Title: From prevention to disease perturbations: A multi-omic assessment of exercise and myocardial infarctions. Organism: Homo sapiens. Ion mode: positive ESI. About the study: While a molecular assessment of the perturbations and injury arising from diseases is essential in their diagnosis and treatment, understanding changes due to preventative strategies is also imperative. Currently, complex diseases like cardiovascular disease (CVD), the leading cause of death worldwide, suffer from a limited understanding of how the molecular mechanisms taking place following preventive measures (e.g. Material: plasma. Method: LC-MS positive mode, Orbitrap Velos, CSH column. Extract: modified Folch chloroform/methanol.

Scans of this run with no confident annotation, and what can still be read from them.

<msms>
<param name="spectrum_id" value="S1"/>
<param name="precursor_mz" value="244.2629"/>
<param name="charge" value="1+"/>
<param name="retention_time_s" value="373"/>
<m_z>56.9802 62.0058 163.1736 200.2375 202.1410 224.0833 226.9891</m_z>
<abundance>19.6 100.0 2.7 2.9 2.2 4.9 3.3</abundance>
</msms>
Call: Best ion formula, uncertain: C15H34NO+. Some main peaks are unassigned, so the spectrum may be mixed.

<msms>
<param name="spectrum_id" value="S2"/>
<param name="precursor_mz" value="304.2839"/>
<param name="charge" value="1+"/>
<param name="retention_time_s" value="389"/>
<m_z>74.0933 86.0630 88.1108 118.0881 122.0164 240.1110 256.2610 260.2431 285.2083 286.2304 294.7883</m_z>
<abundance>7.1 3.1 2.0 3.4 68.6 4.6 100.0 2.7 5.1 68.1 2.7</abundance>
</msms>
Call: Best ion formula, uncertain: C17H38NO3+. A better scan would help confirm this.

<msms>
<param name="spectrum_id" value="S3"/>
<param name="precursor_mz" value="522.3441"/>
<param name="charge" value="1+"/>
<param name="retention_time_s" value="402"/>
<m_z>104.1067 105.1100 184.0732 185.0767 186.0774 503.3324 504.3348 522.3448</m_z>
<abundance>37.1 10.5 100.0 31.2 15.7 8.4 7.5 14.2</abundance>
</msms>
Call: Tentatively the lipid LPC 18:2 (C26H50NO7P, [M+H]+). What was isolated is the M+2 isotope of that ion.

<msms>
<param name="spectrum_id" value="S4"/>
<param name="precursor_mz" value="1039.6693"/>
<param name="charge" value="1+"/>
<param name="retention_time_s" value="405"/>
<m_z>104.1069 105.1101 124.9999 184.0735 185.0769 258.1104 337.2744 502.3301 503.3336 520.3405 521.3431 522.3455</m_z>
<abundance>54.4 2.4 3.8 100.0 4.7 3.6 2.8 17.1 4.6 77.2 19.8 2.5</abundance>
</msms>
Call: Best ion formula, uncertain: C52H101N2O14P2+.
Peak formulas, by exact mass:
- 184.0735 C5H15NO4P+
- 104.1069 C5H14NO+

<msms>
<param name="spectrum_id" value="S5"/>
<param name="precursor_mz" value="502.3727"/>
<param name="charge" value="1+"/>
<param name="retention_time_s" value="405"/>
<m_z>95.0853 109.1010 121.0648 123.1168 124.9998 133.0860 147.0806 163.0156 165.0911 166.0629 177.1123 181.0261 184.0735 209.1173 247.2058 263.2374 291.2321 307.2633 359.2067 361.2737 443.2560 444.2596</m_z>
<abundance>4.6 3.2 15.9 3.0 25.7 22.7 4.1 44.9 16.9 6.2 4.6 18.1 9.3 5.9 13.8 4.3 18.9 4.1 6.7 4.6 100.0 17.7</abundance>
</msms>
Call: Best ion formula, uncertain: C27H52NO7+.

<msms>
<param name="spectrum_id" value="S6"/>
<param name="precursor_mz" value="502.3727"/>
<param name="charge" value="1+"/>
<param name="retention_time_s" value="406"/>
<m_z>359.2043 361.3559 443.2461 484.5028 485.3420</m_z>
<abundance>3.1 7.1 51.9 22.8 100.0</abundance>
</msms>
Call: Best ion formula, uncertain: C27H52NO7+. A better scan would help confirm this.

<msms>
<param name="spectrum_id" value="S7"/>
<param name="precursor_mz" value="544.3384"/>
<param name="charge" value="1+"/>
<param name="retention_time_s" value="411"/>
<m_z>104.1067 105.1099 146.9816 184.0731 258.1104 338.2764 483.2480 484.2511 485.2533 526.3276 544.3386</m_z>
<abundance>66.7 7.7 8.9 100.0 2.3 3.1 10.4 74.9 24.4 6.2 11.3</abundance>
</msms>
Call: Probably LPC 20:4, C28H50NO7P, as [M+H]+.
Peak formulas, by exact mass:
- 544.3386 C28H51NO7P+ (precursor)
- 526.3276 C28H49NO6P+ (loss of H2O)
- 184.0731 C5H15NO4P+
- 104.1067 C5H14NO+

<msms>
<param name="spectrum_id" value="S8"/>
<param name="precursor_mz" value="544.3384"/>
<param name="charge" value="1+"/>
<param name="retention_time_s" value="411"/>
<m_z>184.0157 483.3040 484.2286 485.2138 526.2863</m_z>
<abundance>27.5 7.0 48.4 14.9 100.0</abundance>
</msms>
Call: Composition C28H51NO7P+; not identified further. A better scan would help confirm this. Some main peaks are unassigned, so the spectrum may be mixed.

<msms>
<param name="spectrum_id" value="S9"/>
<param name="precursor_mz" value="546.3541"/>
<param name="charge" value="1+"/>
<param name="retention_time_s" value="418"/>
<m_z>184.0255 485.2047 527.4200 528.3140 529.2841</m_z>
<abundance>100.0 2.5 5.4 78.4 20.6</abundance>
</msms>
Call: Best ion formula, uncertain: C28H53NO7P+. A better scan would help confirm this.

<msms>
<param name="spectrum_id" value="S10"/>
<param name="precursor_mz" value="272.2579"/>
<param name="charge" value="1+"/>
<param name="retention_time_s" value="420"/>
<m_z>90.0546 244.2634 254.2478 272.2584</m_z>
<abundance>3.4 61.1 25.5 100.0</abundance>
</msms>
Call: C16H34NO2+; most likely C16H33NO2 as [M+H]+. No structure assigned.
Peak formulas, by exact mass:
- 272.2584 C16H34NO2+ (precursor)
- 254.2478 C16H32NO+ (loss of H2O)
- 244.2634 C15H34NO+ (loss of CO)
- 90.0546 C3H8NO2+

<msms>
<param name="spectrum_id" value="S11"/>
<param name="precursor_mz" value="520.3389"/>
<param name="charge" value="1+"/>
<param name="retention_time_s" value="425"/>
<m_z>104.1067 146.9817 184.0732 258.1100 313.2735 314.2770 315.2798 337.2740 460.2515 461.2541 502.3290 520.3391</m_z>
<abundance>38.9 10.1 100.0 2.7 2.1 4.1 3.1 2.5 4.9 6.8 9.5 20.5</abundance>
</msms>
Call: Tentatively the lipid LPC 18:2 (C26H50NO7P, [M+H]+).
Peak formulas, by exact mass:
- 520.3391 C26H51NO7P+ (precursor)
- 502.3290 C26H49NO6P+ (loss of H2O)
- 184.0732 C5H15NO4P+
- 104.1067 C5H14NO+

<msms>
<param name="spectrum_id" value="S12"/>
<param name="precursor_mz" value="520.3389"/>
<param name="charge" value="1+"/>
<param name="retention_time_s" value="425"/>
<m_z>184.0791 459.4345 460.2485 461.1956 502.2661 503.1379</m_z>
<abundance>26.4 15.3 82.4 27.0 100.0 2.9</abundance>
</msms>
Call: Composition C26H51NO7P+; not identified further. A better scan would help confirm this. Some main peaks are unassigned, so the spectrum may be mixed.

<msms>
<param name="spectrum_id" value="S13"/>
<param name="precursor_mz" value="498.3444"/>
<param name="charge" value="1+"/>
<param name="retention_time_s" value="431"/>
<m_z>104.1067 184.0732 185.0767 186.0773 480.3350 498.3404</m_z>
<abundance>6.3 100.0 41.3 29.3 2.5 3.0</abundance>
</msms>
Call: Best ion formula, uncertain: C24H51NO7P+. What was isolated is the M+2 isotope of that ion.

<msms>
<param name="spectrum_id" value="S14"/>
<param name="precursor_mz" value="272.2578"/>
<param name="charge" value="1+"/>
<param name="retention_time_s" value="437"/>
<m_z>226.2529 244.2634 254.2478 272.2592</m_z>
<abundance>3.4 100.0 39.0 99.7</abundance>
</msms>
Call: C16H34NO2+; most likely C16H33NO2 as [M+H]+. No structure assigned.
Peak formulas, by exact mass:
- 272.2592 C16H34NO2+ (precursor)
- 254.2478 C16H32NO+ (loss of H2O)
- 244.2634 C15H34NO+ (loss of CO)

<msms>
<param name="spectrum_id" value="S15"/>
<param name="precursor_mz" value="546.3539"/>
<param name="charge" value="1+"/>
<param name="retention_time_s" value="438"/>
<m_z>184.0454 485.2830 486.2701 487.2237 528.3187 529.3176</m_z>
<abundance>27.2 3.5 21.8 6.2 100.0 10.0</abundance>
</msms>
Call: Composition C28H53NO7P+; not identified further. Likely class: Glycerophospholipids. A better scan would help confirm this.
Peak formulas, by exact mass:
- 528.3187 C28H49O7P+•
